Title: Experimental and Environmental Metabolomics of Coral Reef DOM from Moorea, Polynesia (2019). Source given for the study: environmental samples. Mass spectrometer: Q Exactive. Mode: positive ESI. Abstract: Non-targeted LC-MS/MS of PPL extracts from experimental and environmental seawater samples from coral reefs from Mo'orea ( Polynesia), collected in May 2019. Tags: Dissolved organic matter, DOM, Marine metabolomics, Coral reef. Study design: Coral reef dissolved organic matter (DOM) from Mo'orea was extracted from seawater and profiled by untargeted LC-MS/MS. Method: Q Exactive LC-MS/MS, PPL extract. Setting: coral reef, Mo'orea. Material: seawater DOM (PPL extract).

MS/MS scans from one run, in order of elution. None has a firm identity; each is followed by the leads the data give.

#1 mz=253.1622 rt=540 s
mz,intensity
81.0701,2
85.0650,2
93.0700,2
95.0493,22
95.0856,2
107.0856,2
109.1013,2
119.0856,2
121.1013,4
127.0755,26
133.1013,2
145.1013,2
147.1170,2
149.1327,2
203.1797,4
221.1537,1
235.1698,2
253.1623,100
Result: Small ions: 149.1327 C11H17+, 147.1170 C11H15+, 133.1013 C10H13+, 121.1013 C9H13+, 119.0856 C9H11+, 109.1013 C8H13+, 107.0856 C8H11+, 95.0856 C7H11+, 95.0493 C6H7O+, 93.0700 C7H9+, 85.0650 C5H9O+, 81.0701 C6H9+.

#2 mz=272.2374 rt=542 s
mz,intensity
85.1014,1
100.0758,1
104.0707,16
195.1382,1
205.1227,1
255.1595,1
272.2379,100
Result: Small ions: 85.1014 C6H13+.

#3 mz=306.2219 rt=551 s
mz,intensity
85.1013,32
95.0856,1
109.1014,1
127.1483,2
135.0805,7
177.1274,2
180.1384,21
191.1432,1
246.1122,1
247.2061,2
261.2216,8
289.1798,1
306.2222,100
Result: Small ions: 127.1483 C9H19+, 85.1013 C6H13+.

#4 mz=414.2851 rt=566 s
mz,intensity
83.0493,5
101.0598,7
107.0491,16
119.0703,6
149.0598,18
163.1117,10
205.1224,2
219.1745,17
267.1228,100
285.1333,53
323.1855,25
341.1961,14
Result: Composition C22H40NO6+; not identified further. Some main peaks are unassigned, so the spectrum may be mixed.

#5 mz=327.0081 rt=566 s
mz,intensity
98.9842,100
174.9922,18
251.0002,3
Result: Ion formula probably C9H19Cl3O4P+.
Ranked candidates for C9H18Cl3O4P [M+H]+: Tris(2-chloropropyl) phosphate, CC(Cl)COP(=O)(OCC(C)Cl)OCC(C)Cl: 39%; Tris(1-chloro-2-propyl)phosphate, CC(CCl)OP(=O)(OC(C)CCl)OC(C)CCl: 17%; bis(1-chloropropan-2-yl) 2-chloropropyl phosphate, CC(Cl)COP(=O)(OC(C)CCl)OC(C)CCl: 6%; 1-chloropropan-2-yl bis(2-chloropropyl) phosphate, CC(Cl)COP(=O)(OCC(C)Cl)OC(C)CCl: 4%; Tris(3-chloropropyl) phosphate, O=P(OCCCCl)(OCCCCl)OCCCCl: 4%; something else: 30%

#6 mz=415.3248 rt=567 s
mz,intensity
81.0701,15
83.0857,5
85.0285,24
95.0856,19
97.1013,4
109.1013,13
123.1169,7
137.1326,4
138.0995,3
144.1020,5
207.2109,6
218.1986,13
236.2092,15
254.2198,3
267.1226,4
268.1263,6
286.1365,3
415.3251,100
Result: Small ions: 144.1020 C7H14NO2+, 137.1326 C10H17+, 123.1169 C9H15+, 109.1013 C8H13+, 97.1013 C7H13+, 95.0856 C7H11+, 85.0285 C4H5O2+, 83.0857 C6H11+, 81.0701 C6H9+.

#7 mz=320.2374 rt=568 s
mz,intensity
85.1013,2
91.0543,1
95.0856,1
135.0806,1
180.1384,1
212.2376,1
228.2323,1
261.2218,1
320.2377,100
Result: Small ions: 95.0856 C7H11+, 91.0543 C7H7+, 85.1013 C6H13+.

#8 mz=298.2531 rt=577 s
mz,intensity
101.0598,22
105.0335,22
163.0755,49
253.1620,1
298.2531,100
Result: Ion formula probably C21H32N+. Possibly formed in the source.

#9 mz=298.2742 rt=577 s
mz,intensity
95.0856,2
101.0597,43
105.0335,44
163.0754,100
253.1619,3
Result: Composition C18H36NO2+; not identified further.

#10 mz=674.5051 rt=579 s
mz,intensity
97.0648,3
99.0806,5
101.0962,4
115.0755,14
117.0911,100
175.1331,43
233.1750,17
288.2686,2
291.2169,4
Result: Likely PPG (11), CC(O)COC(C)COC(C)COC(C)COC(C)COC(C)COC(C)COC(C)COC(C)COC(C)COC(C)CO (C33H68O12, [M+NH4]+). Likely class: Organooxygen compounds.
Ranked candidates for C33H68O12 [M+NH4]+: PPG (11), CC(O)COC(C)COC(C)COC(C)COC(C)COC(C)COC(C)COC(C)COC(C)COC(C)COC(C)CO: 71%; something else: 29%
Peaks: 99.0806: C6H11O+; 115.0755: C6H11O2+; 117.0911: C6H13O2+; 175.1331: C9H19O3+; 233.1750: C12H25O4+

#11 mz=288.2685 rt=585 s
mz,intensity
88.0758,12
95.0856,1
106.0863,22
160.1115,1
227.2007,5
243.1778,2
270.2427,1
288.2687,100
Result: Small ions: 88.0758 C4H10NO+.

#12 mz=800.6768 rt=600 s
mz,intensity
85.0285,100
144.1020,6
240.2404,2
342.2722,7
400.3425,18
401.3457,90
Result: Small ions: 144.1020 C7H14NO2+, 85.0285 C4H5O2+.

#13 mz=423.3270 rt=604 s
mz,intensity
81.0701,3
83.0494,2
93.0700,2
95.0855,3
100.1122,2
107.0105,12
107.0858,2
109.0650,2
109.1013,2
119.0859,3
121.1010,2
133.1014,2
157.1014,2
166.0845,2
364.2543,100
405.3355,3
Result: Ion formula probably C29H43O2+. The call may need more than this one scan. Some main peaks are unassigned, so the spectrum may be mixed.

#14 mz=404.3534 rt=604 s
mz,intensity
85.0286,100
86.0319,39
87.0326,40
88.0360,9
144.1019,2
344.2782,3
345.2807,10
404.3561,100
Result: Neutral losses: C3H9N to 345.2807. Small ions: 85.0286 C4H5O2+.

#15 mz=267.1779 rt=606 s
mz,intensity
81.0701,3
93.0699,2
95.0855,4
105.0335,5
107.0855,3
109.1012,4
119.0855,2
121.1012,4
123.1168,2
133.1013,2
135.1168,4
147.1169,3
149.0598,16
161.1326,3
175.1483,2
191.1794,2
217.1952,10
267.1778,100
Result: Ion formula probably C16H27OS+. A better scan would help confirm this.
Peaks: 81.0701: C6H9+; 93.0699: C7H9+; 95.0855: C7H11+; 105.0335: C7H5O+; 107.0855: C8H11+; 109.1012: C8H13+; 119.0855: C9H11+; 121.1012: C9H13+; 123.1168: C9H15+; 133.1013: C10H13+; 135.1168: C10H15+; 147.1169: C11H15+; 161.1326: C12H17+; 175.1483: C13H19+; 191.1794: C14H23+; 217.1952: C16H25+; 267.1778: precursor
